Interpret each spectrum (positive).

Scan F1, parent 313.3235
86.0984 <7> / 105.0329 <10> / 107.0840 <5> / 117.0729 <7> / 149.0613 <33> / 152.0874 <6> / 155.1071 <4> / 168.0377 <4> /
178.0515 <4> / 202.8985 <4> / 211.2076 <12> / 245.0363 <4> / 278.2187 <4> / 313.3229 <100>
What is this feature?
Composition C19H41N2O+; not identified further. This scan alone may not settle the call. Elutes at 5.2 min.

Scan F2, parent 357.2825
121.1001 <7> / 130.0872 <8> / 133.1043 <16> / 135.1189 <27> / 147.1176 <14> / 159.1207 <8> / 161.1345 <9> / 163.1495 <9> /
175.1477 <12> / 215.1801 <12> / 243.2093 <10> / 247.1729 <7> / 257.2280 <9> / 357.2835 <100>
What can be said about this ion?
Low-mass fragments fit 163.1495 C12H19+, 147.1176 C11H15+. No confident formula. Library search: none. Elutes at 5.2 min.

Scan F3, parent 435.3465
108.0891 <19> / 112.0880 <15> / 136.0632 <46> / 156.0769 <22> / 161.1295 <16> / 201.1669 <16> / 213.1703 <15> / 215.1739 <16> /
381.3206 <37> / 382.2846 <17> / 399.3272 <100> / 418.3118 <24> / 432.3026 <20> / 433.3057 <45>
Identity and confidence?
Best ion formula, uncertain: C27H47O4+. Elutes at 4.8 min.

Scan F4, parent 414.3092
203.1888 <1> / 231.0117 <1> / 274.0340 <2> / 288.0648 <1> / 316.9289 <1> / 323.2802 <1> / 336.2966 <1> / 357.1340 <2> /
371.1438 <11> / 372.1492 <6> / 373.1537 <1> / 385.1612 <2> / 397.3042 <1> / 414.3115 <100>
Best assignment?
Composition C23H41N3NaO2+; not identified further. Another ion of the same compound would help confirm this. Elutes at 4.8 min.

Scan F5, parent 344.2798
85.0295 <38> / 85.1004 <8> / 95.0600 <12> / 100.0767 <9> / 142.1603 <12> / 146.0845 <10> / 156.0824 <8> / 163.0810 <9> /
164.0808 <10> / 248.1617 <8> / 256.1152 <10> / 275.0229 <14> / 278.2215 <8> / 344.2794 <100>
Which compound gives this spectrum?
Composition C19H38NO4+; not identified further. This scan alone may not settle the call. Elutes at 5.0 min.

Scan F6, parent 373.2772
95.0603 <29> / 112.0884 <34> / 121.1043 <10> / 131.0884 <11> / 135.1173 <12> (C10H15+) / 149.0596 <11> (C9H9O2+) / 213.1652 <29> (C16H21+) / 217.1652 <11> /
243.1808 <19> / 337.2560 <27> (C24H33O+ (loss of 2 H2O)) / 338.2714 <12> / 355.2657 <100> (C24H35O2+ (loss of H2O)) / 356.2732 <38> / 357.2799 <28>
What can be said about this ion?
Best ion formula, uncertain: C24H37O3+. Elutes at 5.3 min.

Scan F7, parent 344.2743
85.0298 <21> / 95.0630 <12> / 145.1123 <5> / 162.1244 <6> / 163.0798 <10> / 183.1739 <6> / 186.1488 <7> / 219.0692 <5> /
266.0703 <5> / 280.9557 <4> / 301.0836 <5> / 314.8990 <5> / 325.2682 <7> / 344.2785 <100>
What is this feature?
Low-mass fragments fit 85.0298 C4H5O2+. No confident formula. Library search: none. Elutes at 5.1 min.

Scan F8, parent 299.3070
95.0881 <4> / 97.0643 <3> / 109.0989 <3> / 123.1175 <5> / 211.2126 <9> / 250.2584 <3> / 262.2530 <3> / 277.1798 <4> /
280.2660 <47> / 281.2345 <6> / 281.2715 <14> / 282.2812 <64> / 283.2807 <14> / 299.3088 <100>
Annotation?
C18H39N2O+; most likely C18H38N2O as [M+H]+. No structure assigned. Elutes at 5.3 min.

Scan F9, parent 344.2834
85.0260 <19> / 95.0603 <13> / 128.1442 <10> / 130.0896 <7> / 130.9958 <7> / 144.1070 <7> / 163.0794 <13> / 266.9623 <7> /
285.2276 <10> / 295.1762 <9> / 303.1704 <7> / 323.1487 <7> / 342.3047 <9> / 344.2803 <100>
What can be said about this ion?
Best ion formula, uncertain: C19H38NO4+. This scan alone may not settle the call. Elutes at 5.0 min.

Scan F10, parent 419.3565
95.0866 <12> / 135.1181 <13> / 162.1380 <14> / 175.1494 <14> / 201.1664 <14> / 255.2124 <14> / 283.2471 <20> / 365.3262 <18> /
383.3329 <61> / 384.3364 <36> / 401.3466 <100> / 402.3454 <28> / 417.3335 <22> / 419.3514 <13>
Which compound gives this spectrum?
Composition C27H47O3+; not identified further. This scan alone may not settle the call. Elutes at 5.2 min.

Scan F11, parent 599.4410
117.0912 <100> (C6H13O2+) / 162.1087 <9> / 175.1333 <30> (C9H19O3+) / 179.0233 <14> / 204.9897 <9> / 210.0951 <9> / 233.1761 <36> (C12H25O4+) / 234.1797 <9> /
240.0895 <10> / 309.2404 <12> (C19H33O3+) / 349.2593 <13> (C18H37O6+) / 384.3484 <10> / 417.0460 <9> / 559.0172 <10>
Annotation?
[M+H]+ of C30H62O11; best candidate, uncertain: PPG (10), CC(O)COC(C)COC(C)COC(C)COC(C)COC(C)COC(C)COC(C)COC(C)COC(C)CO. Likely class: Organooxygen compounds. Elutes at 4.9 min.
Possible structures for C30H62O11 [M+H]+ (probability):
- 63% PPG (10), CC(O)COC(C)COC(C)COC(C)COC(C)COC(C)COC(C)COC(C)COC(C)COC(C)CO
- 37% none of these

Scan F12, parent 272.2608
81.0696 <2> / 83.0837 <2> / 95.0872 <3> / 224.2400 <15> / 225.2411 <3> / 236.2141 <2> / 236.2366 <6> (C16H30N+ (loss of 2 H2O)) / 254.2504 <100> (C16H32NO+ (loss of H2O)) /
255.2546 <14> / 262.1554 <2> / 272.2639 <6>
Which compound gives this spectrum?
C16H34NO2+; most likely C16H33NO2 as [M+H]+. No structure assigned. This scan alone may not settle the call. Elutes at 4.8 min.

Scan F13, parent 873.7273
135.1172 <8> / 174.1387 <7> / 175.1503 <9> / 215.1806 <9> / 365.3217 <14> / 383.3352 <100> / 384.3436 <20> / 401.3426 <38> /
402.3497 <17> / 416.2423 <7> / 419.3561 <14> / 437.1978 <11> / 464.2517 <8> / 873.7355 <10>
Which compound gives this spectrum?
Best ion formula, uncertain: C54H97O8+. This scan alone may not settle the call. Some main peaks are unassigned, so the spectrum may be mixed. Elutes at 5.3 min.

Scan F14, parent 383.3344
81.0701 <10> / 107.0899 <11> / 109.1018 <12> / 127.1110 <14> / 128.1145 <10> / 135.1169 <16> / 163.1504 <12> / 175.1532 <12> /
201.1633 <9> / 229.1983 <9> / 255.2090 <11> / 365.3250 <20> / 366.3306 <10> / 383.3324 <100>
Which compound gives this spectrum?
Best ion formula, uncertain: C27H43O+. Elutes at 5.3 min.

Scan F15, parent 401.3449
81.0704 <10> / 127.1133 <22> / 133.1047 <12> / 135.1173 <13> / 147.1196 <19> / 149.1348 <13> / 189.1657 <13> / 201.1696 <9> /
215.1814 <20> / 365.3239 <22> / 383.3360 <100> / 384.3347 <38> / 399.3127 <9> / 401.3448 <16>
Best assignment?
Composition C27H45O2+; not identified further. This scan alone may not settle the call. Elutes at 5.3 min.

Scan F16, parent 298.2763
79.0543 <3> / 83.0870 <2> / 95.0849 <3> / 109.1027 <3> / 110.1049 <2> / 127.0353 <2> / 209.1935 <3> / 211.2073 <3> /
250.2542 <4> / 262.2564 <3> / 280.2657 <100> (C18H34NO+ (loss of H2O)) / 281.2701 <24> / 282.2818 <7> / 298.2747 <8> (precursor)
What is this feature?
Tentatively the lipid SPB 18:2;O2 (C18H35NO2, [M+H]+). Elutes at 5.1 min.

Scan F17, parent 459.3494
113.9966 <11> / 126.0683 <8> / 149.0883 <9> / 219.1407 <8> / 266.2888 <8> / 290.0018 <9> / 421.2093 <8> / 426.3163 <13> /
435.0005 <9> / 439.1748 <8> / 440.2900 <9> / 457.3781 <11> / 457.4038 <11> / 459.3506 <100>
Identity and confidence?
Best ion formula, uncertain: C29H47O4+. This scan alone may not settle the call. Elutes at 5.3 min.

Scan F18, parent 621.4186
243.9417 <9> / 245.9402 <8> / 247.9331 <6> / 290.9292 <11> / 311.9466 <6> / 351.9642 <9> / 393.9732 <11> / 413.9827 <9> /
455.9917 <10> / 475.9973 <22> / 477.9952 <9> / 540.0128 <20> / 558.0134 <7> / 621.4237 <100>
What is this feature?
Composition C30H62NaO11+; not identified further. Another ion of the same compound would help confirm this. Elutes at 4.8 min.

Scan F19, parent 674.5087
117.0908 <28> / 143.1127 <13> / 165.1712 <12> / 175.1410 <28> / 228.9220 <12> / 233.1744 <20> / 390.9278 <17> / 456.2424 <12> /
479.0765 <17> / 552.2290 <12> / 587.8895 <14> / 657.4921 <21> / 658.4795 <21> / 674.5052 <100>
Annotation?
Best ion formula, uncertain: C33H72NO12+. This scan alone may not settle the call. Elutes at 5.2 min.

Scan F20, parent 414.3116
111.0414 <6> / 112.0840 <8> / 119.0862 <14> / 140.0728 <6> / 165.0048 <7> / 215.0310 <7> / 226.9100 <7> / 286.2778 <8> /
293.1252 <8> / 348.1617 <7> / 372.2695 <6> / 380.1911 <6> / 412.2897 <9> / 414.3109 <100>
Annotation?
Best ion formula, uncertain: C23H41N3NaO2+. Another ion of the same compound would help confirm this. Elutes at 5.1 min.

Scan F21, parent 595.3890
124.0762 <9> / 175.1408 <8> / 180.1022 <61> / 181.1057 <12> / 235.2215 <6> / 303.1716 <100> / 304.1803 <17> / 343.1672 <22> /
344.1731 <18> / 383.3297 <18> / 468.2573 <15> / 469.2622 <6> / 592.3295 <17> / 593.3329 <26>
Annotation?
Composition C33H55O9+; not identified further. This scan alone may not settle the call. Some main peaks are unassigned, so the spectrum may be mixed. Elutes at 4.8 min.

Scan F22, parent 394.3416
83.0605 <1> / 95.0609 <18> (C5H7N2+) / 96.0646 <1> / 112.0880 <27> (C5H10N3+) / 113.0900 <1> / 358.3235 <1> / 376.3354 <35> (C23H42N3O+ (loss of H2O)) / 377.3388 <9> /
392.3311 <6> / 394.3471 <100> (precursor)
Identity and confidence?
Best ion formula, uncertain: C23H44N3O2+. This scan alone may not settle the call. Elutes at 5.2 min.

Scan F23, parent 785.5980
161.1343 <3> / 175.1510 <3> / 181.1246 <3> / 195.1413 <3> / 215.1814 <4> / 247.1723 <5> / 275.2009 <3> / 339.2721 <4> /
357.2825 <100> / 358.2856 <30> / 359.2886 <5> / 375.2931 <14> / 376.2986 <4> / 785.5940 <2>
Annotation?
Composition C48H81O8+; not identified further. This scan alone may not settle the call. Some main peaks are unassigned, so the spectrum may be mixed. Elutes at 5.2 min.

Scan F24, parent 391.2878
135.1184 <5> (C10H15+) / 147.1182 <5> (C11H15+) / 159.1190 <9> / 247.1742 <6> / 259.1727 <5> / 319.2455 <5> / 337.2540 <27> (C24H33O+ (loss of 3 H2O)) / 338.2605 <8> /
355.2663 <100> (C24H35O2+ (loss of 2 H2O)) / 356.2716 <23> / 373.2768 <77> (C24H37O3+ (loss of H2O)) / 374.2791 <21> / 374.3172 <9> / 391.2844 <6> (precursor)
What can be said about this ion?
[M+H-H2O]+ of C24H40O5; probably cholic acid, CC(CCC(=O)O)C1CCC2C3C(O)CC4CC(O)CCC4(C)C3CC(O)C12C or a near isomer. Likely class: Steroids and steroid derivatives. Elutes at 4.9 min.
Possible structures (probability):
- 35% cholic acid, CC(CCC(=O)O)C1CCC2C3C(O)CC4CC(O)CCC4(C)C3CC(O)C12C as [M+H-H2O]+
- 4% CC(CCC(=O)O)C1CCC2C3CCC4CC(O)CCC4(C)C34OC4CC12C as [M+H]+
- 4% 3beta-Hydroxy-11-oxo-5beta-cholan-24-oic Acid, CC(CCC(=O)O)C1CCC2C3CCC4CC(O)CCC4(C)C3C(=O)CC12C as [M+H]+
- 4% CC(CCC(=O)O)C1CCC2C3C(O)CC4CC(O)CCC4(C)C3C(O)CC12C as [M+H-H2O]+
- 4% 3alpha,12alpha,15alpha-Trihydroxy-5beta-cholan-24-oic Acid, CC(CCC(=O)O)C1CC(O)C2C3CCC4CC(O)CCC4(C)C3CC(O)C12C as [M+H-H2O]+
- 49% none of these

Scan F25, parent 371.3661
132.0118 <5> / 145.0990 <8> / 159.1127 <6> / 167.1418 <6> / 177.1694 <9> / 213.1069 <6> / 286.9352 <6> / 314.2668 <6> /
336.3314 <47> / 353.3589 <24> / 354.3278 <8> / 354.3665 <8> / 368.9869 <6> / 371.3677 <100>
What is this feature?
No confident formula. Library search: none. Elutes at 5.0 min.

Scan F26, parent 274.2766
81.0702 <7> (C6H9+) / 95.0859 <11> (C7H11+) / 123.1212 <5> / 184.1851 <6> / 224.2455 <7> / 225.2457 <9> / 226.2533 <7> (C15H32N+ (loss of CH4O2)) / 237.2482 <10> /
238.2521 <7> (C16H32N+ (loss of 2 H2O)) / 254.2482 <26> / 255.2549 <100> / 256.2635 <44> (C16H34NO+ (loss of H2O)) / 257.2700 <16> / 274.2765 <60> (precursor)
Which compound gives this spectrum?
Best ion formula, uncertain: C16H36NO2+. This scan alone may not settle the call. Elutes at 5.0 min.

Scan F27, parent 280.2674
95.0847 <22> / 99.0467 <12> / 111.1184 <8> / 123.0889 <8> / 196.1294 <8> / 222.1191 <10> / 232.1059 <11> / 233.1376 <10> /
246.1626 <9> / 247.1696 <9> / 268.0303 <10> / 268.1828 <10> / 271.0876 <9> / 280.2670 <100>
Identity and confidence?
Low-mass fragments fit 111.1184 C8H15+. No confident formula. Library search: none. Elutes at 5.1 min.

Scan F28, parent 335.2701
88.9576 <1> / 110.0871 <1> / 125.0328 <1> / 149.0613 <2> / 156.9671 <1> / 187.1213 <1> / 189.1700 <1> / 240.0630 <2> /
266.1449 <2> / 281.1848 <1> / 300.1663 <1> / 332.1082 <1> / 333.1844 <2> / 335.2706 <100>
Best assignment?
Best ion formula, uncertain: C18H36N2NaO2+. Another ion of the same compound would help confirm this. Elutes at 5.3 min.

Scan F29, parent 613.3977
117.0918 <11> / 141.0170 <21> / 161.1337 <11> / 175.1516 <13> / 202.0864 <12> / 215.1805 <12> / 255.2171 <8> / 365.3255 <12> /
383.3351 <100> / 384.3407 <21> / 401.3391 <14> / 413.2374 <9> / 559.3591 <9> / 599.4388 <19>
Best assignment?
Best ion formula, uncertain: C33H57O10+. Elutes at 4.8 min.

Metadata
Organism or sample type: Homo sapiens
MS platform: impact
Time: day 2
Material: feces
Clinical group: healthy
Extract: ethanol-water (9:1)
Method: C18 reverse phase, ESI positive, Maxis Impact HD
Data set: Malawi Legume Study
